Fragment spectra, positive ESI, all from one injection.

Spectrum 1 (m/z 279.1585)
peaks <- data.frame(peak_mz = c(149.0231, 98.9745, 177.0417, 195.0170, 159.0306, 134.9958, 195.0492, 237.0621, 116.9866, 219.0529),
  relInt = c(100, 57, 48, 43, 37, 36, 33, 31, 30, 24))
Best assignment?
Ion C16H23O4+, likely [M+H]+ of C16H22O4; structure open. Some main peaks are unassigned, so the spectrum may be mixed. tR 3.9 min.

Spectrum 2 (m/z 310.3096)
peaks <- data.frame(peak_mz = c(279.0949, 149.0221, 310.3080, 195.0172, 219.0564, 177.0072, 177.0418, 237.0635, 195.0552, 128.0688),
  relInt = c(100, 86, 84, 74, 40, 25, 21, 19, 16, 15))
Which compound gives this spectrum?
Best ion formula, uncertain: C20H40NO+. Some main peaks are unassigned, so the spectrum may be mixed. tR 3.9 min.

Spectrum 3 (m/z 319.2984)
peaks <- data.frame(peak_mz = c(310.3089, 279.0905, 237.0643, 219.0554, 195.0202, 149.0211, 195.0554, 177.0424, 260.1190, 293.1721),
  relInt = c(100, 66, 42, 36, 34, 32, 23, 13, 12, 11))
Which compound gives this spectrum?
Best ion formula, uncertain: C22H39O+. This ion alone may not settle the call. Some main peaks are unassigned, so the spectrum may be mixed. tR 3.9 min.

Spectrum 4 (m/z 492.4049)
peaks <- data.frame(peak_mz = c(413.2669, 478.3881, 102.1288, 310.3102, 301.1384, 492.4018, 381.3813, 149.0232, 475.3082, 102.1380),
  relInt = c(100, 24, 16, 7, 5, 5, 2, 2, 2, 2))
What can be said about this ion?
Best ion formula, uncertain: C30H54NO4+. A better scan would help confirm this. Some main peaks are unassigned, so the spectrum may be mixed. tR 3.9 min.

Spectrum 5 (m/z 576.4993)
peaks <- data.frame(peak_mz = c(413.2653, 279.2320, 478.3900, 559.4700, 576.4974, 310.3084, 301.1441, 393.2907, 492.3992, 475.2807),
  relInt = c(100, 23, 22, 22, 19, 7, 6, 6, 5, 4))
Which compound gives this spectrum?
Best ion formula, uncertain: C36H66NO4+. Some main peaks are unassigned, so the spectrum may be mixed. tR 3.9 min.

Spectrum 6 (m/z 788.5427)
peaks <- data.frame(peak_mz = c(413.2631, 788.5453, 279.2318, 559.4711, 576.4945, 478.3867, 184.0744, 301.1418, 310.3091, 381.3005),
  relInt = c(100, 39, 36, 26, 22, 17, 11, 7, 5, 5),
  ion = c("C19H42O7P+", "C42H79NO10P+ precursor", "C18H31O2+", "C36H63O4+", NA, "C29H52NO4+", NA, NA, "C20H40NO+", "C23H41O4+"))
Identity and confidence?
Best ion formula, uncertain: C42H79NO10P+. A better scan would help confirm this. tR 3.9 min.

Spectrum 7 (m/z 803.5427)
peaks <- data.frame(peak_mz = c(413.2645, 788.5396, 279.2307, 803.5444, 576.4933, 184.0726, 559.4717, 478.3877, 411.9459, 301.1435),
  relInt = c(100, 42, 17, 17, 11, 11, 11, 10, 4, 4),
  ion = c("C24H38NaO4+", NA, NA, "C48H76NaO8+ precursor", NA, "C9H12O4+•", NA, NA, NA, NA))
What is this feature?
Best ion formula, uncertain: C48H76NaO8+. A better scan would help confirm this. tR 3.9 min.

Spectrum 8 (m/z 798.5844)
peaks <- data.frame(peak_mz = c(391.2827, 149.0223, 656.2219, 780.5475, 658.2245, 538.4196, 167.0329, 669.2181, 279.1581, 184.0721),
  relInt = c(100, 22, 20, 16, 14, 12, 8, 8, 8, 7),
  ion = c("C24H39O4+", "C8H5O3+", NA, "C48H76O8+•", NA, "C32H58O6+•", "C8H7O4+", NA, "C16H23O4+", NA))
Identity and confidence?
Best ion formula, uncertain: C48H80NO8+. This ion alone may not settle the call. tR 4.0 min.

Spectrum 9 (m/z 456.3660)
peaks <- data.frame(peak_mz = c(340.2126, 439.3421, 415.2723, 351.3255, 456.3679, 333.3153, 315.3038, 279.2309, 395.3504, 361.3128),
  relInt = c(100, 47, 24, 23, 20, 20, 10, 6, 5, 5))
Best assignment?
Best ion formula, uncertain: C26H50NO5+. A better scan would help confirm this. Some main peaks are unassigned, so the spectrum may be mixed. tR 4.1 min.

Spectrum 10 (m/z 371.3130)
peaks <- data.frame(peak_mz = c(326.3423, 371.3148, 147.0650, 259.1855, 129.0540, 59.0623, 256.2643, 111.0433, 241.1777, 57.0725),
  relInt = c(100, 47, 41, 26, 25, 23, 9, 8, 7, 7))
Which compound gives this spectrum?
Best ion formula, uncertain: C22H43O4+. A better scan would help confirm this. Some main peaks are unassigned, so the spectrum may be mixed. tR 4.2 min.

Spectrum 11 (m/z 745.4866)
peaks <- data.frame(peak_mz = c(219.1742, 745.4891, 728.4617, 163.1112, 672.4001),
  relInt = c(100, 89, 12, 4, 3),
  ion = c("C15H23O+", "C44H65N4O6+ precursor", "C44H62N3O6+ (loss of NH3)", NA, NA))
Best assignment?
Tentatively CC(C)(C)c1cc(Cn2c(=O)n(Cc3cc(C(C)(C)C)c(O)c(C(C)(C)C)c3)c(=O)n(Cc3cc(C(C)(C)C)c(O)c(C(C)(C)C)c3)c2=O)ccc1O (C44H61N3O6, [M+NH4]+). Class: Benzene and substituted derivatives. tR 4.2 min.
Ranked candidates for C44H61N3O6 [M+NH4]+: CC(C)(C)c1cc(Cn2c(=O)n(Cc3cc(C(C)(C)C)c(O)c(C(C)(C)C)c3)c(=O)n(Cc3cc(C(C)(C)C)c(O)c(C(C)(C)C)c3)c2=O)ccc1O (0.67); none of these (0.33)

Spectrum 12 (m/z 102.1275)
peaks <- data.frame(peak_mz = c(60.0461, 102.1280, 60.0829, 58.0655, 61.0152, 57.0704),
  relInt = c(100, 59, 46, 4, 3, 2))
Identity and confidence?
Best ion formula, uncertain: C6H16N+. Some main peaks are unassigned, so the spectrum may be mixed. tR 4.5 min.

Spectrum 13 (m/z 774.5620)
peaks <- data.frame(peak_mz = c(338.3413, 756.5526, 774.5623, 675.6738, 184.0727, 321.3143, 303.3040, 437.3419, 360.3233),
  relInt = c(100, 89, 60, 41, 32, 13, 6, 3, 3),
  ion = c("C22H44NO+", "C42H79NO8P+ (loss of H2O)", "C42H81NO9P+ precursor", NA, "C5H15NO4P+", "C22H41O+", "C22H39+", NA, NA))
What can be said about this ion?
Tentatively the lipid PC 34:2;O (C42H80NO9P, [M+H]+). A better scan would help confirm this. tR 4.5 min.

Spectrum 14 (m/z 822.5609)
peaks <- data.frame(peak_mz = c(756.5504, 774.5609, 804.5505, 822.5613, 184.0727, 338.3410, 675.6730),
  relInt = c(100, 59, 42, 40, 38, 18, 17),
  ion = c("C42H79NO8P+ (loss of C4H2O)", NA, "C46H79NO8P+ (loss of H2O)", "C46H81NO9P+ precursor", "C5H15NO4P+", "C22H44NO+", NA))
Best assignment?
Probably PC 38:6;O, C46H80NO9P, as [M+H]+. tR 4.5 min.

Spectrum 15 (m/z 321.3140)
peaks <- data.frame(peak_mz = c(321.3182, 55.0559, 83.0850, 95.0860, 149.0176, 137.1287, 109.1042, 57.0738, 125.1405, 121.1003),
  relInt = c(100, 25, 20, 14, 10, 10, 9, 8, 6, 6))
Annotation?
Low-mass fragments fit 95.0860 C7H11+, 83.0850 C6H11+. tR 4.5 min.

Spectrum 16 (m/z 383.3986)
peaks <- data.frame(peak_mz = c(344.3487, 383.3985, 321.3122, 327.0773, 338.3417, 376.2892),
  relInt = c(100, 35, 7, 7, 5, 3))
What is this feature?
Best ion formula, uncertain: C24H51N2O+. A better scan would help confirm this. Some main peaks are unassigned, so the spectrum may be mixed. tR 4.5 min.

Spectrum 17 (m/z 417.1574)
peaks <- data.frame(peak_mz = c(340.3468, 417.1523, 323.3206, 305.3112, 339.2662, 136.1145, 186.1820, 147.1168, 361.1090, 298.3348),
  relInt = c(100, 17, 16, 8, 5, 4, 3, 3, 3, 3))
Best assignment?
Ion formula C19H31O6P2+; adduct and structure open. A better scan would help confirm this. Some main peaks are unassigned, so the spectrum may be mixed. tR 4.6 min.

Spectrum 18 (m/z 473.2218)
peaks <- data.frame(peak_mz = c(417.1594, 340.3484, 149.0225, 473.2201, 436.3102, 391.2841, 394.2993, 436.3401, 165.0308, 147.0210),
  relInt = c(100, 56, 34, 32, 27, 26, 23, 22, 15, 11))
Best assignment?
Losses from the precursor: C4H8 to 417.1594. tR 4.6 min.

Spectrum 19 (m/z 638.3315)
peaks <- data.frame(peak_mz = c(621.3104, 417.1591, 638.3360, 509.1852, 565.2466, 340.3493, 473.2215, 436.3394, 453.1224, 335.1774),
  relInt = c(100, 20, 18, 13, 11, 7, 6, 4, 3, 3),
  ion = c("C33H51O7P2+ (loss of NH3)", "C19H31O6P2+", "C33H54NO7P2+ precursor", "C25H35O7P2+", "C29H43O7P2+ (loss of C4H11N)", NA, NA, NA, NA, NA))
Annotation?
Best ion formula, uncertain: C33H54NO7P2+. tR 4.6 min.
Ranked candidates for C33H50O7P2 [M+NH4]+: CC(C)(C)c1ccc(OP2OCC3(CO2)COP(=O)(Oc2ccc(C(C)(C)C)cc2C(C)(C)C)OC3)c(C(C)(C)C)c1 (0.39); none of these (0.61)

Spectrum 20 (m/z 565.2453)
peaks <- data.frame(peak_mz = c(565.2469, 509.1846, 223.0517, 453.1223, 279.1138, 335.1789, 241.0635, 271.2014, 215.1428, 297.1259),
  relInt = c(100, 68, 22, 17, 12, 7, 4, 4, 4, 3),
  ion = c("C29H43O7P2+ precursor", "C25H35O7P2+ (loss of C4H8)", "C11H12O3P+", "C21H27O7P2+", NA, NA, NA, NA, "C15H19O+", NA))
What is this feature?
Best ion formula, uncertain: C29H43O7P2+. tR 4.8 min.

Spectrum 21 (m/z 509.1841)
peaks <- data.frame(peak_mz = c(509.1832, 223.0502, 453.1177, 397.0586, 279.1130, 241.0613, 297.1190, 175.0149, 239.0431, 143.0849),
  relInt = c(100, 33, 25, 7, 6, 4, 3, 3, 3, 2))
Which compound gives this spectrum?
Likely metal adduct ion. tR 4.8 min.

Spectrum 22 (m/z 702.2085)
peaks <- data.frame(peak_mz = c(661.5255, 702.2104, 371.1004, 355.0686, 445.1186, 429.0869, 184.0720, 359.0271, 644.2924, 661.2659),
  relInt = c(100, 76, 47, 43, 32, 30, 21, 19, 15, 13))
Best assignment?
Likely siloxane background ion. tR 4.8 min.

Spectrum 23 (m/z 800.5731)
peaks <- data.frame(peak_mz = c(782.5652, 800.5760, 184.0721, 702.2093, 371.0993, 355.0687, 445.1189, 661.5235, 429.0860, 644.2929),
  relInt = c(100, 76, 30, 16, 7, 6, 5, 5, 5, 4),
  ion = c("C44H81NO8P+ (loss of H2O)", "C44H83NO9P+ precursor", "C5H15NO4P+", NA, NA, NA, NA, NA, NA, NA))
What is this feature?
Tentatively the lipid PC 36:3;O (C44H82NO9P, [M+H]+). tR 4.9 min.

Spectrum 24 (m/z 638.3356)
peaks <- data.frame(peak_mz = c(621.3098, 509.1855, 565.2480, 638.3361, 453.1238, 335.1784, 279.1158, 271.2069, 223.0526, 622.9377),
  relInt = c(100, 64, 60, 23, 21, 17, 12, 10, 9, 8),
  ion = c("C33H51O7P2+ (loss of NH3)", "C25H35O7P2+", "C29H43O7P2+ (loss of C4H11N)", "C33H54NO7P2+ precursor", "C21H27O7P2+", NA, NA, "C19H27O+", NA, NA))
What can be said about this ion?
Best ion formula, uncertain: C33H54NO7P2+. tR 4.9 min.
Ranked candidates for C33H50O7P2 [M+NH4]+: CC(C)(C)c1ccc(OP2OCC3(CO2)COP(=O)(Oc2ccc(C(C)(C)C)cc2C(C)(C)C)OC3)c(C(C)(C)C)c1 (0.39); none of these (0.61)

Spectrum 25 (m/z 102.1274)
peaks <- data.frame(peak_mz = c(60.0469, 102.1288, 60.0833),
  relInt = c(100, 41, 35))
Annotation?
Best ion formula, uncertain: C6H16N+. Some main peaks are unassigned, so the spectrum may be mixed. tR 5.0 min.

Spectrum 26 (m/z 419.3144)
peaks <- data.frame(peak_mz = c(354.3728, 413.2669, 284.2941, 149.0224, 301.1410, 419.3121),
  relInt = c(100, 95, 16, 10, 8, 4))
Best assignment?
Ion formula C26H43O4+; adduct and structure open. A better scan would help confirm this. Some main peaks are unassigned, so the spectrum may be mixed. tR 5.1 min.

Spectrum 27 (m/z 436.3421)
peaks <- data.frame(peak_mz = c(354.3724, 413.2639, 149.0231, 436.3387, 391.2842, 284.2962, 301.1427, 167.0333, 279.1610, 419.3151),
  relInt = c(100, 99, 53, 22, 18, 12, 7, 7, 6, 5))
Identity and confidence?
Ion formula C26H46NO4+; adduct and structure open. A better scan would help confirm this. Some main peaks are unassigned, so the spectrum may be mixed. tR 5.1 min.

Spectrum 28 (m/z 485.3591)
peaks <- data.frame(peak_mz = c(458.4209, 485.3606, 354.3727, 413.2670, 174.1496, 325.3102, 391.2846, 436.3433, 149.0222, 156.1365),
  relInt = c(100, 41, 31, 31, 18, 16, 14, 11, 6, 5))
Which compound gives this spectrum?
Ion formula C29H50NaO4+; adduct and structure open. This ion alone may not settle the call. Some main peaks are unassigned, so the spectrum may be mixed. tR 5.1 min.

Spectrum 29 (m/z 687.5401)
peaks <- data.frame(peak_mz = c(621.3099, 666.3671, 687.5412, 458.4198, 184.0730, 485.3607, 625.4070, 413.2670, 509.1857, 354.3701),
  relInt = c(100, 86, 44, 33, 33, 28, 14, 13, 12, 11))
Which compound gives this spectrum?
Best ion formula, uncertain: C38H76N2O6P+. Some main peaks are unassigned, so the spectrum may be mixed. tR 5.1 min.

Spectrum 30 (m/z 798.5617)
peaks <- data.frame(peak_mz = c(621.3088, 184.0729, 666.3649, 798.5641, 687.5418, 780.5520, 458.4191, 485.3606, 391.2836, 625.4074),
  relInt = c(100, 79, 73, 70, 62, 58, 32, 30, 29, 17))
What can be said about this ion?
Best ion formula, uncertain: C44H81NO9P+. tR 5.1 min.

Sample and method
Run type: pooled QC
Dataset: Metabolomics Workbench ST000668 - GNPS - Diet manipulation on the lipidome
